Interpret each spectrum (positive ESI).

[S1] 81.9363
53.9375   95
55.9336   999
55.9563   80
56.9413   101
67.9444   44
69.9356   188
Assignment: Likely inorganic or metal-containing ion. tR 30 s.

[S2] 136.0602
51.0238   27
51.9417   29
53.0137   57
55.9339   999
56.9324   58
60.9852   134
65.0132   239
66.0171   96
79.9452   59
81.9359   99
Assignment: Best ion formula, uncertain: C5H6N5+. Some main peaks are unassigned, so the spectrum may be mixed. tR 31 s.

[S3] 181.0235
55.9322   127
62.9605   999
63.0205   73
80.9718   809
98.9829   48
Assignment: Likely inorganic or metal-containing ion. tR 34 s.

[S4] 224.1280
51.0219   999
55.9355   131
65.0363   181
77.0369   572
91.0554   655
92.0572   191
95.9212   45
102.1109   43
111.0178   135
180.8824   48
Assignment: Composition C12H18NO3+; not identified further. A better scan would help confirm this. tR 9 s.
Assigned peaks: 91.0554 C7H7+; 77.0369 C6H5+; 51.0219 C4H3+

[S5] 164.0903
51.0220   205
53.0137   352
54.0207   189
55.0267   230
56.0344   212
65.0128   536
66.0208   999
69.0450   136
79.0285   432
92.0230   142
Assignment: Ion C7H10N5+, likely [M+H]+ of C7H9N5; structure open. Likely class: Imidazopyrimidines. tR 34 s.
Assigned peaks: 92.0230 C4H2N3+; 79.0285 C4H3N2+; 69.0450 C3H5N2+; 65.0128 C3HN2+; 53.0137 C2HN2+; 51.0220 C4H3+
Possible structures for C7H9N5 [M+H]+ (probability): 0.11 6-dimethylaminopurine, CN(C)c1ncnc2nc[nH]c12; 0.89 something else

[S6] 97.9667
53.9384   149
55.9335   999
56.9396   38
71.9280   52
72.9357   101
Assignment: Likely inorganic or metal-containing ion. tR 31 s.

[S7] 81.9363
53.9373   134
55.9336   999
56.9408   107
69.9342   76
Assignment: Likely inorganic or metal-containing ion. tR 4 s.

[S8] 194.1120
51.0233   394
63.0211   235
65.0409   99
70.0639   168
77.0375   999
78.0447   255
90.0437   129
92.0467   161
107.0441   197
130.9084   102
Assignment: Tentative formulas, best first: C6H16N3O4+, score 0.35. Fragments with one fitting formula: 70.0639 C4H8N+. tR 32 s.

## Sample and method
Species: Antarctic bacteria
Acquired on: Agilent QTOF
Preparation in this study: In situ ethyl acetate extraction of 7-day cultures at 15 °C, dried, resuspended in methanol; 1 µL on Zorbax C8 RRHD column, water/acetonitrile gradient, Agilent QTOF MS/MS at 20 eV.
Sample metadata: medium: ES
Title: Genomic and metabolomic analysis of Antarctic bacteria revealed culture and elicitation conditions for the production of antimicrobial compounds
